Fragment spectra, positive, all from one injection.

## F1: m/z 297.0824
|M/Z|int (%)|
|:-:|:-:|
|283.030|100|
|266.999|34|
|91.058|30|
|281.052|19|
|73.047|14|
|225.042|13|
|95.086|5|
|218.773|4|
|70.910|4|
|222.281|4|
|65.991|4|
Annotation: Reads as iron adduct ion (FeC10H25O4S+). (p = 0.68). It comes off at 9.8 min.

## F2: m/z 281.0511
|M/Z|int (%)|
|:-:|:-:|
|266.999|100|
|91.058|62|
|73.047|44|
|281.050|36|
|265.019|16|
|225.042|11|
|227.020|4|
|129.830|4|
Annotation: Likely siloxane background ion. (p = 0.95). It comes off at 9.8 min.

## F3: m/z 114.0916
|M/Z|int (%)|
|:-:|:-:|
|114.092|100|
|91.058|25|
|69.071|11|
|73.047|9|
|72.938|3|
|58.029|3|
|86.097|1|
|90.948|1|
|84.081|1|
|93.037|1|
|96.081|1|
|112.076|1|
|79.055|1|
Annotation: Likely formula C6H11NO ([M+H]+, ion C6H12NO+). It comes off at 9.9 min.

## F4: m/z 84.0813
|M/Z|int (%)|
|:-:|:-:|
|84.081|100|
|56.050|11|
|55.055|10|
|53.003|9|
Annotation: Tentative composition C5H10N+. (p = 0.88). It comes off at 9.8 min.
Peak assignments: 55.055: C4H7+ (loss of CH3N); 56.050: C3H6N+ (loss of C2H4); 84.081: C5H10N+ precursor
Structure candidates for C5H9N [M+H]+, most likely first: 2-methyl-1-azabicyclo[1.1.1]pentane, CC1C2CN1C2: 10%; 1,2,3,6-Tetrahydropyridine, C1=CCNCC1: 7%; 2-Methylbutyronitrile, CCC(C)C#N: 5%; other: 78%

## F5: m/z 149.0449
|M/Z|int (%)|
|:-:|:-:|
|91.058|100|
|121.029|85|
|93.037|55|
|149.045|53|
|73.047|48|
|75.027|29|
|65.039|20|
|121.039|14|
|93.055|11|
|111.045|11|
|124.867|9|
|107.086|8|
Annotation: Low-mass fragments fit 93.055 C3H9O3+. It comes off at 9.8 min.

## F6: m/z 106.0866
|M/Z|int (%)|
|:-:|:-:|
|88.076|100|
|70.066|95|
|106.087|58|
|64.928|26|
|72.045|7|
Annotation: Likely Diethanolamine, OCCNCCO (C4H11NO2, [M+H]+). Class: Organonitrogen compounds. (p = 0.87). It comes off at 9.9 min.
Peak assignments: 70.066: C4H8N+ (loss of 2 H2O); 72.045: C3H6NO+ (loss of CH6O); 88.076: C4H10NO+ (loss of H2O); 106.087: C4H12NO2+ precursor
Structure candidates for C4H11NO2 [M+H]+, most likely first: Diethanolamine, OCCNCCO: 87%; other: 13%

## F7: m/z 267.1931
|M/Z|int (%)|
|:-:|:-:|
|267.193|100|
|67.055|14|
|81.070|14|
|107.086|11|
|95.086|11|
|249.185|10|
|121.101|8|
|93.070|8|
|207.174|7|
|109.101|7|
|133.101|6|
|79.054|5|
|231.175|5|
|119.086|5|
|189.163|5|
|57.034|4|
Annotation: [M+Na]+ of C14H28O3; a weak lead is hydroxytetradecanoate, CCCCCCCCCCCC(O)CC(=O)O or something close to it. (p = 0.53). It comes off at 9.9 min.
Peak assignments: 57.034: C3H5O+; 67.055: C5H7+; 79.054: C6H7+; 81.070: C6H9+; 93.070: C7H9+; 95.086: C7H11+; 107.086: C8H11+; 109.101: C8H13+; 119.086: C9H11+; 121.101: C9H13+; 133.101: C10H13+; 189.163: C14H21+ (loss of H7NaO3); 207.174: C14H23O+ (loss of H5NaO2); 267.193: C14H28NaO3+ precursor
Structure candidates for C14H28O3 [M+Na]+, most likely first: hydroxytetradecanoate, CCCCCCCCCCCC(O)CC(=O)O: 14%; other: 86%

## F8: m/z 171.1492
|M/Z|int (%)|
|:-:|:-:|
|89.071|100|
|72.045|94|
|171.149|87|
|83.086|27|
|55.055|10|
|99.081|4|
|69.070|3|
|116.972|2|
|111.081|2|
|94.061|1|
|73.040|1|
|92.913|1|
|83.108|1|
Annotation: Likely formula C9H18N2O ([M+H]+, ion C9H19N2O+). (p = 0.90). It comes off at 9.9 min.
Peak assignments: 55.055: C4H7+; 72.045: C3H6NO+ (loss of C6H13N); 83.086: C6H11+ (loss of C3H8N2O); 89.071: C3H9N2O+ (loss of C6H10); 99.081: C6H11O+ (loss of C3H8N2); 171.149: C9H19N2O+ precursor
Structure candidates for C9H18N2O [M+H]+, most likely first: 3-Cyclohexyl-1,1-dimethylurea, CN(C)C(=O)NC1CCCCC1: 28%; other: 72%

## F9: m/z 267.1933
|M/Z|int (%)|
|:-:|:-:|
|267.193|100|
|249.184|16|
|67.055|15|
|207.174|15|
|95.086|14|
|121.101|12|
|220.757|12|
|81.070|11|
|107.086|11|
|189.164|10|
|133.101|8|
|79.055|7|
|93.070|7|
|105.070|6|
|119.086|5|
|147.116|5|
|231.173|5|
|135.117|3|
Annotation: Ion formula C14H28NaO3+; adduct and structure open. (p = 0.99). It comes off at 9.8 min.
Peak assignments: 67.055: C5H7+; 79.055: C6H7+; 81.070: C6H9+; 93.070: C7H9+; 95.086: C7H11+; 105.070: C8H9+; 107.086: C8H11+; 119.086: C9H11+; 121.101: C9H13+; 133.101: C10H13+; 135.117: C10H15+; 147.116: C11H15+; 189.164: C14H21+ (loss of H7NaO3); 207.174: C14H23O+ (loss of H5NaO2); 267.193: C14H28NaO3+ precursor

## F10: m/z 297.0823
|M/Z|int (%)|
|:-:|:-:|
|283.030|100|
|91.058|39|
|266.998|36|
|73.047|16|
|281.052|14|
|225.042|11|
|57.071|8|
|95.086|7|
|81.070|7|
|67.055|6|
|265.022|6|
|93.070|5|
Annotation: Low-mass fragments fit 81.070 C6H9+, 67.055 C5H7+. It comes off at 9.9 min.

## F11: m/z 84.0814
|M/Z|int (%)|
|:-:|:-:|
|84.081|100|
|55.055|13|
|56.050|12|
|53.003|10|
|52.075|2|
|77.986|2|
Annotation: Tentative composition C5H10N+. (p = 0.88). It comes off at 9.9 min.
Peak assignments: 55.055: C4H7+ (loss of CH3N); 56.050: C3H6N+ (loss of C2H4); 84.081: C5H10N+ precursor
Structure candidates for C5H9N [M+H]+, most likely first: 2-methyl-1-azabicyclo[1.1.1]pentane, CC1C2CN1C2: 10%; 1,2,3,6-Tetrahydropyridine, C1=CCNCC1: 7%; 2-Methylbutyronitrile, CCC(C)C#N: 5%; other: 78%

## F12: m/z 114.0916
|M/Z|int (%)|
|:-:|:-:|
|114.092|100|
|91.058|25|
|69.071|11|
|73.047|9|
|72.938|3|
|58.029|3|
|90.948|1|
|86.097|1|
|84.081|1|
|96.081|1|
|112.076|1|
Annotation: Likely formula C6H11NO ([M+H]+, ion C6H12NO+). It comes off at 9.8 min.

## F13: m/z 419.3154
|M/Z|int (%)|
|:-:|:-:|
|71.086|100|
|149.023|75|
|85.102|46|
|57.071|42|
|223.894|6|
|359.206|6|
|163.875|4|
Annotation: Low-mass fragments fit 149.023 C8H5O3+, 85.102 C6H13+. Often a marker: 149.023 (phthalate); isomers are possible. It comes off at 9.8 min.

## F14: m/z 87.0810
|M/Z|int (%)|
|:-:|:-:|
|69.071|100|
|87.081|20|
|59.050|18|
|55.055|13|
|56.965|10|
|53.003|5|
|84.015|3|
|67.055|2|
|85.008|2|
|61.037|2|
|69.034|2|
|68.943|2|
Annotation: Likely formula C5H10O ([M+H]+, ion C5H11O+). (p = 0.89). It comes off at 9.9 min.
Peak assignments: 55.055: C4H7+ (loss of CH4O); 59.050: C3H7O+ (loss of C2H4); 69.071: C5H9+ (loss of H2O); 87.081: C5H11O+ precursor
Structure candidates for C5H10O [M+H]+, most likely first: Pentanal, CCCCC=O: 28%; Cyclopentanol, OC1CCCC1: 6%; 1-Penten-3-ol, C=CC(O)CC: 5%; Tetrahydropyran, C1CCOCC1: 5%; other: 56%

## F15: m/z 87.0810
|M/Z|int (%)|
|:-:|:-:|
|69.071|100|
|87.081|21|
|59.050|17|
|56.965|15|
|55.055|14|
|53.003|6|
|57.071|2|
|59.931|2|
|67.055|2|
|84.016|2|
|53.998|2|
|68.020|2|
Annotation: Likely formula C5H10O ([M+H]+, ion C5H11O+). (p = 0.89). It comes off at 9.8 min.
Peak assignments: 55.055: C4H7+ (loss of CH4O); 59.050: C3H7O+ (loss of C2H4); 69.071: C5H9+ (loss of H2O); 87.081: C5H11O+ precursor
Structure candidates for C5H10O [M+H]+, most likely first: Pentanal, CCCCC=O: 28%; Cyclopentanol, OC1CCCC1: 6%; 1-Penten-3-ol, C=CC(O)CC: 5%; Tetrahydropyran, C1CCOCC1: 5%; other: 56%

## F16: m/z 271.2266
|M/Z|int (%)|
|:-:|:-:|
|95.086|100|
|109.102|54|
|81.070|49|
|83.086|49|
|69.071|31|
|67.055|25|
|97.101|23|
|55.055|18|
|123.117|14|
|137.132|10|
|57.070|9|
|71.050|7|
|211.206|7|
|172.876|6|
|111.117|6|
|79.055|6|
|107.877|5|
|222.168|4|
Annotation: Likely formula C16H30O3 ([M+H]+, ion C16H31O3+). (p = 0.82). It comes off at 9.9 min.
Peak assignments: 55.055: C4H7+; 57.070: C4H9+; 67.055: C5H7+; 69.071: C5H9+; 71.050: C4H7O+; 79.055: C6H7+; 81.070: C6H9+; 83.086: C6H11+; 95.086: C7H11+; 97.101: C7H13+; 109.102: C8H13+; 111.117: C8H15+; 123.117: C9H15+; 137.132: C10H17+; 211.206: C14H27O+ (loss of C2H4O2)

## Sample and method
Source: Synechococcus elongatus
MS platform: Q Exactive HF
Preparation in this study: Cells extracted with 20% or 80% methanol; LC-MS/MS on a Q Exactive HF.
Sample: strain: PCC 7942; genotype: wild type; extract: 20% methanol
Dataset: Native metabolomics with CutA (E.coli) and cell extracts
